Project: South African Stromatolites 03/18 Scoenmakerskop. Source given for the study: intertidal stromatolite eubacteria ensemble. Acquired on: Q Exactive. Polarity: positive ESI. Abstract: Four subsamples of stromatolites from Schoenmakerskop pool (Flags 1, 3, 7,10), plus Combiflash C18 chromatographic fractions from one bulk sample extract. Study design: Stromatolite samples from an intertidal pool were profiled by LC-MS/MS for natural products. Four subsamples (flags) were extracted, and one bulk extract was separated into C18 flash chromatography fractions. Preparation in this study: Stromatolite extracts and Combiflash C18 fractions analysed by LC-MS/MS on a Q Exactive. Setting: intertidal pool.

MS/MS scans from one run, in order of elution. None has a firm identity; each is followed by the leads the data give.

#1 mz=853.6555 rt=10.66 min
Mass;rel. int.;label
81.0702;3;C6H9+
91.9046;3;
93.0702;1;C7H9+
95.0856;3;C7H11+
105.0695;1;
107.0853;2;C8H11+
109.1012;2;C8H13+
121.1015;2;C9H13+
123.1170;1;C9H15+
125.0964;1;C8H13O+
135.1170;2;C10H15+
139.1123;1;
149.1340;1;
291.1935;17;C16H28NaO3+
331.2268;4;C21H31O3+
384.0969;1;
585.4498;29;
593.8513;1;
597.4124;10;C35H58NaO6+
608.0925;1;
641.7607;1;
853.6537;100;C51H90NaO8+ (precursor)
What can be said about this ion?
Best ion formula, uncertain: C51H90NaO8+.

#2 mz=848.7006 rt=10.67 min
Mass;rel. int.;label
79.0546;5;C6H7+
81.0702;13;C6H9+
93.0700;6;C7H9+
95.0856;12;C7H11+
97.1014;5;C7H13+
107.0856;9;C8H11+
109.1015;11;C8H13+
121.1013;17;C9H13+
123.1168;7;C9H15+
125.0964;13;C8H13O+
135.1173;10;C10H15+
139.1120;6;C9H15O+
149.1331;4;
155.1071;4;
205.1950;16;C15H25+
215.1796;5;C16H23+
233.1899;8;C16H25O+
251.2009;19;C16H27O2+
269.2115;4;C16H29O3+
313.2745;7;C19H37O3+
563.4675;100;C35H63O5+
575.4291;23;C35H59O6+
What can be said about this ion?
Best ion formula, uncertain: C51H94NO8+.

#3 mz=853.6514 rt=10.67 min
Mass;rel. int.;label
81.0700;2;C6H9+
86.9209;1;
94.0867;1;
95.0855;3;C7H11+
107.0858;2;C8H11+
109.1015;2;C8H13+
121.1008;1;C9H13+
123.1166;1;C9H15+
125.0966;2;C8H13O+
135.1173;2;C10H15+
291.1939;18;C16H28NaO3+
310.7678;2;
331.2245;3;C19H32NaO3+
585.4495;33;C35H62NaO5+
597.4146;8;C35H58NaO6+
751.3010;1;
853.6546;100;C51H90NaO8+ (precursor)
What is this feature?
Best ion formula, uncertain: C51H90NaO8+.

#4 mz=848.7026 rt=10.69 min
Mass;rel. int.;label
81.0702;13;C6H9+
83.0858;7;C6H11+
91.9058;7;
93.0699;10;C7H9+
95.0856;12;C7H11+
107.0856;10;C8H11+
109.1012;14;C8H13+
121.1011;19;C9H13+
123.1167;9;C9H15+
125.0964;19;C8H13O+
135.1168;16;C10H15+
139.1120;10;C9H15O+
205.1954;21;C15H25+
215.1796;6;C16H23+
223.2069;8;C15H27O+
233.1915;10;
251.2005;23;C16H27O2+
313.2752;9;C19H37O3+
325.2365;6;C19H33O4+
563.4677;100;C35H63O5+
575.4288;28;
715.8049;5;
Which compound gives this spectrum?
Best ion formula, uncertain: C51H94NO8+.

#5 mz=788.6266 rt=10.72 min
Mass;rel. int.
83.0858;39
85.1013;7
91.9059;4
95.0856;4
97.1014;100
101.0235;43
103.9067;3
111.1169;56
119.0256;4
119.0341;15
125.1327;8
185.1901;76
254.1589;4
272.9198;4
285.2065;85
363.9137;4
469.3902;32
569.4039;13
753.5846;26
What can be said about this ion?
By mass alone: 125.1327 C9H17+, 119.0341 C4H7O4+, 111.1169 C8H15+, 101.0235 C4H5O3+, 97.1014 C7H13+, 85.1013 C6H13+, 83.0858 C6H11+.

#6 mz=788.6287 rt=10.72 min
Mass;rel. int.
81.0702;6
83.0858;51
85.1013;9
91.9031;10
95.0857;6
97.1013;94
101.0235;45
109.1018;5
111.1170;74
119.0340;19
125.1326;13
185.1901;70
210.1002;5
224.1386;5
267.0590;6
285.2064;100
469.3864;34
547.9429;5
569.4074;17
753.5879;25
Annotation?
By mass alone: 125.1326 C9H17+, 119.0340 C4H7O4+, 111.1170 C8H15+, 109.1018 C8H13+, 101.0235 C4H5O3+, 97.1013 C7H13+, 95.0857 C7H11+, 85.1013 C6H13+, 83.0858 C6H11+, 81.0702 C6H9+.

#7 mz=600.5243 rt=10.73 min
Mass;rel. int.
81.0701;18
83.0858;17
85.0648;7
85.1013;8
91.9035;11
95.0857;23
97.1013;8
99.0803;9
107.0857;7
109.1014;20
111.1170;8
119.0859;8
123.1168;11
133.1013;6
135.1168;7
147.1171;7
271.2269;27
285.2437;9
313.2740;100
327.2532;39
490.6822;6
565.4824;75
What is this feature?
By mass alone: 147.1171 C11H15+, 135.1168 C10H15+, 133.1013 C10H13+, 123.1168 C9H15+, 119.0859 C9H11+, 111.1170 C8H15+, 109.1014 C8H13+, 107.0857 C8H11+, 99.0803 C6H11O+, 97.1013 C7H13+, 95.0857 C7H11+, 85.1013 C6H13+, 85.0648 C5H9O+, 83.0858 C6H11+, 81.0701 C6H9+.

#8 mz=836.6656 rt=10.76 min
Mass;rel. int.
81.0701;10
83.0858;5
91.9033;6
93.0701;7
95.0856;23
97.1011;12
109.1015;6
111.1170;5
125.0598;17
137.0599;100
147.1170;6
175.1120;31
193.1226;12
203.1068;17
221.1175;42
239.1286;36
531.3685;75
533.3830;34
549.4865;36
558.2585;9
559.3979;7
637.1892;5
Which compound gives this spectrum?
By mass alone: 147.1170 C11H15+, 125.0598 C7H9O2+, 111.1170 C8H15+, 109.1015 C8H13+, 97.1011 C7H13+, 95.0856 C7H11+, 93.0701 C7H9+, 83.0858 C6H11+, 81.0701 C6H9+.

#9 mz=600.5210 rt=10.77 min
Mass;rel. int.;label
81.0700;18;C6H9+
83.0859;17;C6H11+
85.1014;14;C6H13+
93.0700;5;C7H9+
95.0855;24;C7H11+
97.1013;12;C7H13+
109.1012;22;C8H13+
111.1168;6;C8H15+
113.0962;9;C7H13O+
123.1168;5;C9H15+
127.1119;21;C8H15O+
135.1173;5;C10H15+
137.1324;6;C10H17+
217.1954;9;C16H25+
225.2237;5;
235.2055;7;C16H27O+
271.2267;16;C16H31O3+
305.0084;5;
313.2740;100;C19H37O3+
327.2542;39;C19H35O4+
565.4836;100;C35H65O5+ loss of H2O + NH3
Identity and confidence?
Best ion formula, uncertain: C35H70NO6+.

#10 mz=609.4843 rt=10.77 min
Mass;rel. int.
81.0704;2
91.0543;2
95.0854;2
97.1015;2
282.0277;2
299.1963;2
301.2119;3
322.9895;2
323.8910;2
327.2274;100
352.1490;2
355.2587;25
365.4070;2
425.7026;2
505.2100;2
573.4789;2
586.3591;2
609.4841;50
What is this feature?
Ranked ion formulas (unconfirmed): C35H65N2O6+ (score 0.63, explains 69%). Under C35H65N2O6+: peaks explained: 355.2587 C19H35N2O4+, 327.2274 C17H31N2O4+.

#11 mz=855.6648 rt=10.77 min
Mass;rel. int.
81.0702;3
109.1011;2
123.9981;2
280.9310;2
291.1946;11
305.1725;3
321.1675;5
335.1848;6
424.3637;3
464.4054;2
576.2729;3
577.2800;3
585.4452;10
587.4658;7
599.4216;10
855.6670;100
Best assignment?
By mass alone: 109.1011 C8H13+, 81.0702 C6H9+.

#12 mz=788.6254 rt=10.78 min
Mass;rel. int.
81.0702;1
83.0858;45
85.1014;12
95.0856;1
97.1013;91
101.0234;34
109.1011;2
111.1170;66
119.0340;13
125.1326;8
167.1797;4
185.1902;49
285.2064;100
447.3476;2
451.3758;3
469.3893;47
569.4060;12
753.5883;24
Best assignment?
Neutral losses: H2O + NH3 to 753.5883. By mass alone: 125.1326 C9H17+, 119.0340 C4H7O4+, 111.1170 C8H15+, 101.0234 C4H5O3+, 97.1013 C7H13+, 85.1014 C6H13+, 83.0858 C6H11+.

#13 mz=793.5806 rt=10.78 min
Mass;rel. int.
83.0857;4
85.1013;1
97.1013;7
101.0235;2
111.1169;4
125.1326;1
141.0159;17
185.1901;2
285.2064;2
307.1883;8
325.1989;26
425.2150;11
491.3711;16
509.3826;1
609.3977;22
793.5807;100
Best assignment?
By mass alone: 111.1169 C8H15+, 101.0235 C4H5O3+, 97.1013 C7H13+, 83.0857 C6H11+.

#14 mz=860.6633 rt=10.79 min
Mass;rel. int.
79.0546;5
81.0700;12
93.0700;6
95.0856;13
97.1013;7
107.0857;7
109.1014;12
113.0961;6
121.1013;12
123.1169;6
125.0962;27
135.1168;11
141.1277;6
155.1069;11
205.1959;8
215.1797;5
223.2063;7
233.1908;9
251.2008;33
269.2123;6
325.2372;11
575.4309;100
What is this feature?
By mass alone: 155.1069 C9H15O2+, 141.1277 C9H17O+, 135.1168 C10H15+, 125.0962 C8H13O+, 123.1169 C9H15+, 121.1013 C9H13+, 113.0961 C7H13O+, 109.1014 C8H13+, 107.0857 C8H11+, 97.1013 C7H13+, 95.0856 C7H11+, 93.0700 C7H9+, 81.0700 C6H9+.

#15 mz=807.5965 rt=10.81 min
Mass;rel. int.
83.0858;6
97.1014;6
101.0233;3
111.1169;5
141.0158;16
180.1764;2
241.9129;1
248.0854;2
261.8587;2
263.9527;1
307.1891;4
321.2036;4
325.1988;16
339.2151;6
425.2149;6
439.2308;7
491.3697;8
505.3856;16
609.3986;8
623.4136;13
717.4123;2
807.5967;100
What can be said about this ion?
By mass alone: 111.1169 C8H15+, 101.0233 C4H5O3+, 97.1014 C7H13+, 83.0858 C6H11+.

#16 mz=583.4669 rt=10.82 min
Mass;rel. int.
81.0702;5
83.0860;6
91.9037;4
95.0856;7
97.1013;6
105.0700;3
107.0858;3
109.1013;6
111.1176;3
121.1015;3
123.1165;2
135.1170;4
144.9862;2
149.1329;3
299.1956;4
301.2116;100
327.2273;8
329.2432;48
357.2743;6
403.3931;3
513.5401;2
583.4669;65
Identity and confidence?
Ranked ion formulas (unconfirmed): C33H63N2O6+ (score 0.09, explains 90%). By mass alone: 109.1013 C8H13+, 97.1013 C7H13+, 95.0856 C7H11+, 83.0860 C6H11+, 81.0702 C6H9+.

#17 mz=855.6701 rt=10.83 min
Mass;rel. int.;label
81.0703;4;C6H9+
97.1016;1;C7H13+
109.1014;3;C8H13+
123.1175;2;C9H15+
291.1933;18;C16H28NaO3+
293.2087;2;C16H30NaO3+
305.1732;5;C16H26NaO4+
310.3855;2;
321.1667;3;C16H26NaO5+
577.2778;3;
585.4495;13;C35H62NaO5+
587.4659;7;
599.4293;13;C35H60NaO6+
672.2385;2;
855.6692;100;C51H92NaO8+ (precursor)
What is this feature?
Best ion formula, uncertain: C51H92NaO8+.

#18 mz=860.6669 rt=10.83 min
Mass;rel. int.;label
81.0702;19;C6H9+
83.0858;7;C6H11+
85.1014;6;C6H13+
91.9042;10;
93.0699;11;C7H9+
95.0858;18;C7H11+
97.1012;6;C7H13+
107.0856;8;C8H11+
109.1014;15;C8H13+
121.1014;22;C9H13+
123.1174;8;C9H15+
125.0962;23;C8H13O+
135.1171;17;C10H15+
149.1331;8;C11H17+
155.1072;17;C9H15O2+
205.1949;13;C15H25+
215.1795;7;C16H23+
233.1917;10;
251.2003;27;C16H27O2+
269.2117;10;C16H29O3+
325.2376;12;C19H33O4+
575.4310;100;
Which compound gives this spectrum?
Best ion formula, uncertain: C44H94NO14+. The call may need more than this one scan. Confidence 0.53.

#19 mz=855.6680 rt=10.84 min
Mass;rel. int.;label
81.0702;3;C6H9+
83.0857;2;C6H11+
85.1008;1;C6H13+
91.9014;2;
91.9061;3;
108.0889;2;
109.1015;3;C8H13+
121.1018;2;C9H13+
123.1174;2;C9H15+
148.0438;2;
201.1243;2;C12H18NaO+
213.2372;2;
291.1948;16;C18H27O3+
305.1736;3;C16H26NaO4+
451.1574;1;
451.8772;2;
506.9554;2;
577.2861;3;
585.4492;11;C35H62NaO5+
587.4683;9;C37H63O5+
599.4304;13;C35H60NaO6+
855.6702;100;C51H92NaO8+ (precursor)
What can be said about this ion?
Best ion formula, uncertain: C51H92NaO8+.

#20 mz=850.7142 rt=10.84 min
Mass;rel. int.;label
81.0701;41;C6H9+
83.0857;18;C6H11+
85.1012;13;C6H13+
93.0700;13;C7H9+
95.0857;54;C7H11+
97.1013;19;C7H13+
107.0856;17;C8H11+
109.1013;29;C8H13+
119.0856;12;C9H11+
121.1013;23;C9H13+
123.1168;21;C9H15+
125.0962;22;C8H13O+
135.1169;22;C10H15+
141.0912;12;C8H13O2+
155.1071;20;C9H15O2+
251.2012;21;C16H27O2+
265.1797;18;C16H25O3+
313.2740;13;C19H37O3+
325.2379;15;C19H33O4+
547.4723;61;C35H63O4+
559.4376;61;
563.4677;100;C35H63O5+
Annotation?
Best ion formula, uncertain: C51H96NO8+.

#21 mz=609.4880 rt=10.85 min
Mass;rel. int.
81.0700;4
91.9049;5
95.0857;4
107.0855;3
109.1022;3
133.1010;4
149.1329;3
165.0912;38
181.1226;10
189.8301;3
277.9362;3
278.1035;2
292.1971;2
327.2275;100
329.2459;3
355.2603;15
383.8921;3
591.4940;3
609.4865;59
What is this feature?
Best ion formula, uncertain: C40H65O4+. This scan alone may not settle the call.

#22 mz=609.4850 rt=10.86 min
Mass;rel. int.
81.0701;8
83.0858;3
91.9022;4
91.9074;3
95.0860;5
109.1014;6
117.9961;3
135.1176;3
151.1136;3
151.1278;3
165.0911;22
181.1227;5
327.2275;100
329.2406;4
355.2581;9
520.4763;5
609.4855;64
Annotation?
By mass alone: 109.1014 C8H13+, 81.0701 C6H9+.
